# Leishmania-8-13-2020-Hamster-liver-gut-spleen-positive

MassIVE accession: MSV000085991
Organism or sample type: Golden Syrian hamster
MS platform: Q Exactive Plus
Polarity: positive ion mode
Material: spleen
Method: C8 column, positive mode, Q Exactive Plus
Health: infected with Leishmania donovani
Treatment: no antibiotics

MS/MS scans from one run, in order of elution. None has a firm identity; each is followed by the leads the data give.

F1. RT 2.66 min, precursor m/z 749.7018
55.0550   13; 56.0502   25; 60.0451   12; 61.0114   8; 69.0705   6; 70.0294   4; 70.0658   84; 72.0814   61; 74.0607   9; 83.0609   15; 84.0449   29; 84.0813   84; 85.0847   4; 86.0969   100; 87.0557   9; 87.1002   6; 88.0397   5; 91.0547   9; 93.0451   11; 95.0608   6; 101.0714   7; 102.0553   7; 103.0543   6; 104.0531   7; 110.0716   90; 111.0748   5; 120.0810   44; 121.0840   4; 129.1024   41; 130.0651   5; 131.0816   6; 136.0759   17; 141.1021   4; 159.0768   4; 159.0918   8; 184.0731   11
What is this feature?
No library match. Tentative formulas, best first: C49H89N4O+ 0.14. Small ions: 159.0918 C10H11N2+, 131.0816 C5H11N2O2+, 130.0651 C9H8N+, 120.0810 C8H10N+, 103.0543 C8H7+, 102.0553 C4H8NO2+, 101.0714 C4H9N2O+, 95.0608 C5H7N2+, 93.0451 C5H5N2+, 91.0547 C7H7+, 88.0397 C3H6NO2+, 87.0557 C3H7N2O+, 86.0969 C5H12N+, 84.0813 C5H10N+, 84.0449 C4H6NO+, 83.0609 C4H7N2+, 74.0607 C3H8NO+, 72.0814 C4H10N+, 70.0658 C4H8N+, 69.0705 C5H9+, 60.0451 C2H6NO+, 56.0502 C3H6N+, 55.0550 C4H7+. Possible markers: 120.0810 (phenylalanine immonium), 84.0813 (lysine or pipecolate immonium), 84.0449 (glutamate or glutamine fragment).

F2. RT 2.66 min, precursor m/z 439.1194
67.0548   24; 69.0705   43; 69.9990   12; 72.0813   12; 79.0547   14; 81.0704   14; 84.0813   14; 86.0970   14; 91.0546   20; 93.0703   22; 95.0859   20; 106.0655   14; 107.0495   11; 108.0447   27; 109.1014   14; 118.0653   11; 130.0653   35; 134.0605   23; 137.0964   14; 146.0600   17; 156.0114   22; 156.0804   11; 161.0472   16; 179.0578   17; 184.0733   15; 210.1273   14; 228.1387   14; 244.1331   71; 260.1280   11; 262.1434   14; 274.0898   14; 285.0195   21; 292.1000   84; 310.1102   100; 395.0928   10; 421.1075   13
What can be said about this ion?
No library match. Formula: undetermined. Small ions: 156.0804 C11H10N+, 130.0653 C9H8N+, 118.0653 C8H8N+, 109.1014 C8H13+, 106.0655 C7H8N+, 95.0859 C7H11+, 93.0703 C7H9+, 91.0546 C7H7+, 86.0970 C5H12N+, 84.0813 C5H10N+, 81.0704 C6H9+, 79.0547 C6H7+, 72.0813 C4H10N+, 69.0705 C5H9+, 67.0548 C5H7+. Possible markers: 130.0653 (indole methylene), 91.0546 (benzyl or tropylium).

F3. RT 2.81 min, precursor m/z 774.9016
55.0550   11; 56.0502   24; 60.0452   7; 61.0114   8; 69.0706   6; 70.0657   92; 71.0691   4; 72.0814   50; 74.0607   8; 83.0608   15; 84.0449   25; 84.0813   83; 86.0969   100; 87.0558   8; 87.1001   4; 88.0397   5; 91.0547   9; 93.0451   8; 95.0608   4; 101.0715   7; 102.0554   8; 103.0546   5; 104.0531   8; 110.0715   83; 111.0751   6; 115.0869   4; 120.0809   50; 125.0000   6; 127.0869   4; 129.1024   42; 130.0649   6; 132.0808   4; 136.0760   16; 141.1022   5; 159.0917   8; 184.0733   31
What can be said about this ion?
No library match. Formula: undetermined. Small ions: 159.0917 C10H11N2+, 130.0649 C9H8N+, 120.0809 C8H10N+, 103.0546 C8H7+, 102.0554 C4H8NO2+, 101.0715 C4H9N2O+, 93.0451 C5H5N2+, 91.0547 C7H7+, 87.0558 C3H7N2O+, 86.0969 C5H12N+, 84.0813 C5H10N+, 84.0449 C4H6NO+, 83.0608 C4H7N2+, 74.0607 C3H8NO+, 72.0814 C4H10N+, 70.0657 C4H8N+, 69.0706 C5H9+, 60.0452 C2H6NO+, 56.0502 C3H6N+, 55.0550 C4H7+. Possible markers: 120.0809 (phenylalanine immonium), 84.0813 (lysine or pipecolate immonium), 84.0449 (glutamate or glutamine fragment).

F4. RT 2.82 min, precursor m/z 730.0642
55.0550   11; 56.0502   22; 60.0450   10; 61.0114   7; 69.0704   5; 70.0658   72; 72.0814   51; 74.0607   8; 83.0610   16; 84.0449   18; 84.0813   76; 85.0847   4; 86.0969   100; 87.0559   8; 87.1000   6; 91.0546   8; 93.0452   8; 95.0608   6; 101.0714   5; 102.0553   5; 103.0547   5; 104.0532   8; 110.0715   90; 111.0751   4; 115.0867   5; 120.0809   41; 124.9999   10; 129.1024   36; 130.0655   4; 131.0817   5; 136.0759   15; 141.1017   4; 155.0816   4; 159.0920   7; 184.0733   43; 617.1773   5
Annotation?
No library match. Formula: undetermined. Small ions: 159.0920 C10H11N2+, 120.0809 C8H10N+, 95.0608 C5H7N2+, 93.0452 C5H5N2+, 91.0546 C7H7+, 87.0559 C3H7N2O+, 86.0969 C5H12N+, 84.0813 C5H10N+, 84.0449 C4H6NO+, 83.0610 C4H7N2+, 74.0607 C3H8NO+, 72.0814 C4H10N+, 70.0658 C4H8N+, 69.0704 C5H9+, 60.0450 C2H6NO+, 56.0502 C3H6N+, 55.0550 C4H7+. Possible markers: 120.0809 (phenylalanine immonium), 84.0813 (lysine or pipecolate immonium), 84.0449 (glutamate or glutamine fragment).

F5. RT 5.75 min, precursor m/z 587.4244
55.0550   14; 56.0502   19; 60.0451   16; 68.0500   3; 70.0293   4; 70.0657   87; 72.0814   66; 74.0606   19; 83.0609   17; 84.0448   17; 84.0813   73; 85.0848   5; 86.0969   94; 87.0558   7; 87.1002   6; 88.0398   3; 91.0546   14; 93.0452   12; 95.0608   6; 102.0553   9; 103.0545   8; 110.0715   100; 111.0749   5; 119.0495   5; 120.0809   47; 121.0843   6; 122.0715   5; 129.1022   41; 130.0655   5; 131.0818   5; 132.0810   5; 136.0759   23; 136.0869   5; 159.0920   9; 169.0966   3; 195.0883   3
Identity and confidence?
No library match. Formula: undetermined. Small ions: 159.0920 C10H11N2+, 136.0869 C7H10N3+, 131.0818 C5H11N2O2+, 122.0715 C6H8N3+, 120.0809 C8H10N+, 103.0545 C8H7+, 102.0553 C4H8NO2+, 95.0608 C5H7N2+, 93.0452 C5H5N2+, 91.0546 C7H7+, 87.0558 C3H7N2O+, 86.0969 C5H12N+, 84.0813 C5H10N+, 84.0448 C4H6NO+, 83.0609 C4H7N2+, 74.0606 C3H8NO+, 72.0814 C4H10N+, 70.0657 C4H8N+, 60.0451 C2H6NO+, 56.0502 C3H6N+, 55.0550 C4H7+. Possible markers: 120.0809 (phenylalanine immonium), 86.0969 (leucine or isoleucine immonium), 84.0813 (lysine or pipecolate immonium).

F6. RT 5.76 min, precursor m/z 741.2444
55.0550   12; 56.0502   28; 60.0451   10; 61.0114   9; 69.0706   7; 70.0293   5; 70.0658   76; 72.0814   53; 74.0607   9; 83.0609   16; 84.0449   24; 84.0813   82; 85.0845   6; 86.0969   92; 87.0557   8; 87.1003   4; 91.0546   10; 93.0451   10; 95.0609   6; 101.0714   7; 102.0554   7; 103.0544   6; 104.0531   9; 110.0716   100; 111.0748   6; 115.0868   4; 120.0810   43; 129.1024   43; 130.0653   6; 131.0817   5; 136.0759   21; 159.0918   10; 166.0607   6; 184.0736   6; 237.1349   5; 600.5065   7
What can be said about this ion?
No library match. Tentative formulas, best first: C31H41N4O17+ 0.12. Small ions: 159.0918 C10H11N2+, 130.0653 C9H8N+, 120.0810 C8H10N+, 103.0544 C8H7+, 102.0554 C4H8NO2+, 101.0714 C4H9N2O+, 95.0609 C5H7N2+, 93.0451 C5H5N2+, 91.0546 C7H7+, 87.0557 C3H7N2O+, 86.0969 C5H12N+, 84.0813 C5H10N+, 84.0449 C4H6NO+, 83.0609 C4H7N2+, 74.0607 C3H8NO+, 72.0814 C4H10N+, 70.0658 C4H8N+, 69.0706 C5H9+, 60.0451 C2H6NO+, 56.0502 C3H6N+, 55.0550 C4H7+. Possible markers: 120.0810 (phenylalanine immonium), 84.0813 (lysine or pipecolate immonium), 84.0449 (glutamate or glutamine fragment).

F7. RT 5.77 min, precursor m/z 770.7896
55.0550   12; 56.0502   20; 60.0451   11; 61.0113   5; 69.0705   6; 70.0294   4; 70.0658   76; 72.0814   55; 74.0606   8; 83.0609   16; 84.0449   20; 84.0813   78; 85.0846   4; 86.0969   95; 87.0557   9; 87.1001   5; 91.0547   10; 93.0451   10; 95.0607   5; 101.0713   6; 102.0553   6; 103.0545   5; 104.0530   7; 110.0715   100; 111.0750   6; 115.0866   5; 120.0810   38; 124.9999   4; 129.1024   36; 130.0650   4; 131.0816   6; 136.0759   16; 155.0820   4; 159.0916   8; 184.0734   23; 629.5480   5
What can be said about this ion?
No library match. Formula: undetermined. Small ions: 159.0916 C10H11N2+, 131.0816 C5H11N2O2+, 120.0810 C8H10N+, 103.0545 C8H7+, 102.0553 C4H8NO2+, 101.0713 C4H9N2O+, 93.0451 C5H5N2+, 91.0547 C7H7+, 87.0557 C3H7N2O+, 86.0969 C5H12N+, 84.0813 C5H10N+, 84.0449 C4H6NO+, 83.0609 C4H7N2+, 74.0606 C3H8NO+, 72.0814 C4H10N+, 70.0658 C4H8N+, 69.0705 C5H9+, 60.0451 C2H6NO+, 56.0502 C3H6N+, 55.0550 C4H7+. Possible markers: 120.0810 (phenylalanine immonium), 84.0813 (lysine or pipecolate immonium), 84.0449 (glutamate or glutamine fragment).

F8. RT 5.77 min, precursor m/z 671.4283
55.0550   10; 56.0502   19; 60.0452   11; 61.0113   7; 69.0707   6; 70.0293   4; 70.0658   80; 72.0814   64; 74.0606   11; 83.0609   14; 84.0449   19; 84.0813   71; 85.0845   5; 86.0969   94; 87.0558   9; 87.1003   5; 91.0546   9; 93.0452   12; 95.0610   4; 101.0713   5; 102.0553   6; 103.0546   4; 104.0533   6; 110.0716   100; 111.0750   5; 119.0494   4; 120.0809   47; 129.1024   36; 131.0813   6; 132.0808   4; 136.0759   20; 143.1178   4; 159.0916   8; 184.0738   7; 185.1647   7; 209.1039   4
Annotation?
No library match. Formula: undetermined. Small ions: 159.0916 C10H11N2+, 131.0813 C5H11N2O2+, 120.0809 C8H10N+, 102.0553 C4H8NO2+, 101.0713 C4H9N2O+, 93.0452 C5H5N2+, 91.0546 C7H7+, 87.0558 C3H7N2O+, 86.0969 C5H12N+, 84.0813 C5H10N+, 84.0449 C4H6NO+, 83.0609 C4H7N2+, 74.0606 C3H8NO+, 72.0814 C4H10N+, 70.0658 C4H8N+, 69.0707 C5H9+, 60.0452 C2H6NO+, 56.0502 C3H6N+, 55.0550 C4H7+. Possible markers: 120.0809 (phenylalanine immonium), 84.0813 (lysine or pipecolate immonium), 84.0449 (glutamate or glutamine fragment).

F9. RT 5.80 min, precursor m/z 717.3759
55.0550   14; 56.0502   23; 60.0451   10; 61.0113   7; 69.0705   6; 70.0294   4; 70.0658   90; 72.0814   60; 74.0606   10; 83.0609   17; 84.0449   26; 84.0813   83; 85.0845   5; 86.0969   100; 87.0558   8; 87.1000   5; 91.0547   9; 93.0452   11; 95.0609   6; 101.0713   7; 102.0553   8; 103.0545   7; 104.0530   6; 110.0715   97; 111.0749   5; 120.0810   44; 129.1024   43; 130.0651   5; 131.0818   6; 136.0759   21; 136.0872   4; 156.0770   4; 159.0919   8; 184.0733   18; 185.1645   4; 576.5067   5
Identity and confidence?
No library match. Formula: undetermined. Small ions: 159.0919 C10H11N2+, 131.0818 C5H11N2O2+, 130.0651 C9H8N+, 120.0810 C8H10N+, 103.0545 C8H7+, 102.0553 C4H8NO2+, 101.0713 C4H9N2O+, 95.0609 C5H7N2+, 93.0452 C5H5N2+, 91.0547 C7H7+, 87.0558 C3H7N2O+, 86.0969 C5H12N+, 84.0813 C5H10N+, 84.0449 C4H6NO+, 83.0609 C4H7N2+, 74.0606 C3H8NO+, 72.0814 C4H10N+, 70.0658 C4H8N+, 69.0705 C5H9+, 60.0451 C2H6NO+, 56.0502 C3H6N+, 55.0550 C4H7+. Possible markers: 120.0810 (phenylalanine immonium), 84.0813 (lysine or pipecolate immonium), 84.0449 (glutamate or glutamine fragment).

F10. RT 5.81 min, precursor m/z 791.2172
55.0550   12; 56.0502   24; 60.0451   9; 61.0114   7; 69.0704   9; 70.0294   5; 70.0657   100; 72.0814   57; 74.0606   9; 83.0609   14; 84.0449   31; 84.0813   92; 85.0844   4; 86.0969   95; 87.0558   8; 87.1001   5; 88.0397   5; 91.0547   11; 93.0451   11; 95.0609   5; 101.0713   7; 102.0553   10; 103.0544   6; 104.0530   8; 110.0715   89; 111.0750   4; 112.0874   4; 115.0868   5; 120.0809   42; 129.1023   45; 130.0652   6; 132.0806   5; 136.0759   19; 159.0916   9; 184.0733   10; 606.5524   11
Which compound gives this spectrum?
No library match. Formula: undetermined. Small ions: 159.0916 C10H11N2+, 130.0652 C9H8N+, 120.0809 C8H10N+, 103.0544 C8H7+, 102.0553 C4H8NO2+, 101.0713 C4H9N2O+, 95.0609 C5H7N2+, 93.0451 C5H5N2+, 91.0547 C7H7+, 88.0397 C3H6NO2+, 87.0558 C3H7N2O+, 86.0969 C5H12N+, 84.0813 C5H10N+, 84.0449 C4H6NO+, 83.0609 C4H7N2+, 74.0606 C3H8NO+, 72.0814 C4H10N+, 70.0657 C4H8N+, 69.0704 C5H9+, 60.0451 C2H6NO+, 56.0502 C3H6N+, 55.0550 C4H7+. Possible markers: 120.0809 (phenylalanine immonium), 84.0813 (lysine or pipecolate immonium), 84.0449 (glutamate or glutamine fragment).

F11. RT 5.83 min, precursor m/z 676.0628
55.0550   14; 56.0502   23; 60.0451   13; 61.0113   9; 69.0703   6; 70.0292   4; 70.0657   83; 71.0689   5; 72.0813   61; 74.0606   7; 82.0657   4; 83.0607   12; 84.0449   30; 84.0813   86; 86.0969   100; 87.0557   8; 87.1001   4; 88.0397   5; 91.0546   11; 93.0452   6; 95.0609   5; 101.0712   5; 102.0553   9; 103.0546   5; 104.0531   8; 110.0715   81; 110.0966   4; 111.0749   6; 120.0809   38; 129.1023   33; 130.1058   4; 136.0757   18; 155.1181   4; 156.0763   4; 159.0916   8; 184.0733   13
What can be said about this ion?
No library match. Formula: undetermined. Small ions: 159.0916 C10H11N2+, 120.0809 C8H10N+, 110.0715 C5H8N3+, 102.0553 C4H8NO2+, 101.0712 C4H9N2O+, 93.0452 C5H5N2+, 91.0546 C7H7+, 87.0557 C3H7N2O+, 86.0969 C5H12N+, 84.0813 C5H10N+, 84.0449 C4H6NO+, 83.0607 C4H7N2+, 74.0606 C3H8NO+, 72.0813 C4H10N+, 70.0657 C4H8N+, 69.0703 C5H9+, 60.0451 C2H6NO+, 56.0502 C3H6N+, 55.0550 C4H7+. Possible markers: 120.0809 (phenylalanine immonium), 110.0715 (histidine immonium), 84.0813 (lysine or pipecolate immonium).

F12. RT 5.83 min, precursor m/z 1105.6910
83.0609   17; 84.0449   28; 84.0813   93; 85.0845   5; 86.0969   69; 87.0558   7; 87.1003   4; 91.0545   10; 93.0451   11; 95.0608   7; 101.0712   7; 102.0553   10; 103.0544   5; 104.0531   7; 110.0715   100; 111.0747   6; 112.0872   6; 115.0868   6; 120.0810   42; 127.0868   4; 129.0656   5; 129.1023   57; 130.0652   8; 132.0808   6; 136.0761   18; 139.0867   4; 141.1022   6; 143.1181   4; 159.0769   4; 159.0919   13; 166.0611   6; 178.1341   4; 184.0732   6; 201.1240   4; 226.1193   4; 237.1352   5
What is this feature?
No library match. Formula: undetermined. Small ions: 159.0919 C10H11N2+, 132.0808 C9H10N+, 130.0652 C9H8N+, 129.0656 C5H9N2O2+, 120.0810 C8H10N+, 115.0868 C5H11N2O+, 103.0544 C8H7+, 102.0553 C4H8NO2+, 101.0712 C4H9N2O+, 95.0608 C5H7N2+, 93.0451 C5H5N2+, 91.0545 C7H7+, 87.0558 C3H7N2O+, 86.0969 C5H12N+, 84.0813 C5H10N+, 84.0449 C4H6NO+, 83.0609 C4H7N2+. Possible markers: 120.0810 (phenylalanine immonium), 84.0813 (lysine or pipecolate immonium), 84.0449 (glutamate or glutamine fragment).

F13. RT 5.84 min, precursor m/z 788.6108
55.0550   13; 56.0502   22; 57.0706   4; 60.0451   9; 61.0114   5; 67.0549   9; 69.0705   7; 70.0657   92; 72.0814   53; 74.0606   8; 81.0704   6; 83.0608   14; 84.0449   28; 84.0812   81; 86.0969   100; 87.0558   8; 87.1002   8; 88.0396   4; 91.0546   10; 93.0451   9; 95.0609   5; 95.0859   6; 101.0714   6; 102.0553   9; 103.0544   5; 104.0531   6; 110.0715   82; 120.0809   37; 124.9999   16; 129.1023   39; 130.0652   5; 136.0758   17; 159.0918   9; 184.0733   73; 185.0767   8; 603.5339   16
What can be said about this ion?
Likely the lipid PC 36:1 (C44H86NO8P, [M+H]+). Confidence 0.71.
Peak formulas, by exact mass: 603.5339 = C39H71O4+; 184.0733 = C5H15NO4P+; 136.0758 = C8H10NO+; 130.0652 = C9H8N+; 124.9999 = C2H6O4P+; 120.0809 = C8H10N+; 103.0544 = C8H7+; 102.0553 = C4H8NO2+; 95.0859 = C7H11+; 91.0546 = C7H7+; 88.0396 = C3H6NO2+; 86.0969 = C5H12N+; 84.0812 = C5H10N+; 84.0449 = C4H6NO+; 81.0704 = C6H9+; 74.0606 = C3H8NO+; 72.0814 = C4H10N+; 70.0657 = C4H8N+; 69.0705 = C5H9+; 67.0549 = C5H7+; 60.0451 = C2H6NO+; 57.0706 = C4H9+; 56.0502 = C3H6N+; 55.0550 = C4H7+

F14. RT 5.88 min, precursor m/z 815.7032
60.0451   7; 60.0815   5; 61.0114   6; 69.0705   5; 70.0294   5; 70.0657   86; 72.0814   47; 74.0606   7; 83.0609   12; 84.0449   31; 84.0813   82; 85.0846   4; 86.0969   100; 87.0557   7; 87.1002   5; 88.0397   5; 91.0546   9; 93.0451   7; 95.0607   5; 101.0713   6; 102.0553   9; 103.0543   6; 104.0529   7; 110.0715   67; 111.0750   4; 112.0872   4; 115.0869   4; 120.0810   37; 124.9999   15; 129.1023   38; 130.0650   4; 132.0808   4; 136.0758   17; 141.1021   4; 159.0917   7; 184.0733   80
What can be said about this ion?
Likely the lipid SM 42:1;O2 (C47H95N2O6P, [M+H]+). Confidence 0.78.
Peak formulas, by exact mass: 184.0733 = C5H15NO4P+; 159.0917 = C10H11N2+; 136.0758 = C8H10NO+; 130.0650 = C9H8N+; 129.1023 = C6H13N2O+; 124.9999 = C2H6O4P+; 120.0810 = C8H10N+; 115.0869 = C5H11N2O+; 103.0543 = C8H7+; 102.0553 = C4H8NO2+; 101.0713 = C4H9N2O+; 95.0607 = C5H7N2+; 93.0451 = C5H5N2+; 91.0546 = C7H7+; 88.0397 = C3H6NO2+; 87.0557 = C3H7N2O+; 86.0969 = C5H12N+; 84.0813 = C5H10N+; 84.0449 = C4H6NO+; 83.0609 = C4H7N2+; 74.0606 = C3H8NO+; 72.0814 = C4H10N+; 70.0657 = C4H8N+; 70.0294 = C3H4NO+; 69.0705 = C5H9+; 60.0815 = C3H10N+; 60.0451 = C2H6NO+

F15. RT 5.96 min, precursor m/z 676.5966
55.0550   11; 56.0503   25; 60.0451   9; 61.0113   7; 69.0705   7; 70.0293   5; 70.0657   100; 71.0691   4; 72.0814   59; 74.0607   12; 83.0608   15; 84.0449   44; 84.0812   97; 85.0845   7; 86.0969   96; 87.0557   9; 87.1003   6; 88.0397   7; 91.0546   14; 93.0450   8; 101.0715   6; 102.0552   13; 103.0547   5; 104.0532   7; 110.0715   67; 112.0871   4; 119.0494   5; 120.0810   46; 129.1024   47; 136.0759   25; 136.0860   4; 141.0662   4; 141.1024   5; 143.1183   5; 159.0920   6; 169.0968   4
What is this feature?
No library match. Tentative formulas, best first: C41H78N3O4+ 0.27. Small ions: 159.0920 C10H11N2+, 120.0810 C8H10N+, 110.0715 C5H8N3+, 103.0547 C8H7+, 102.0552 C4H8NO2+, 101.0715 C4H9N2O+, 93.0450 C5H5N2+, 91.0546 C7H7+, 88.0397 C3H6NO2+, 87.0557 C3H7N2O+, 86.0969 C5H12N+, 84.0812 C5H10N+, 84.0449 C4H6NO+, 83.0608 C4H7N2+, 74.0607 C3H8NO+, 72.0814 C4H10N+, 70.0657 C4H8N+, 69.0705 C5H9+, 60.0451 C2H6NO+, 56.0503 C3H6N+, 55.0550 C4H7+. Possible markers: 120.0810 (phenylalanine immonium), 110.0715 (histidine immonium), 84.0812 (lysine or pipecolate immonium).
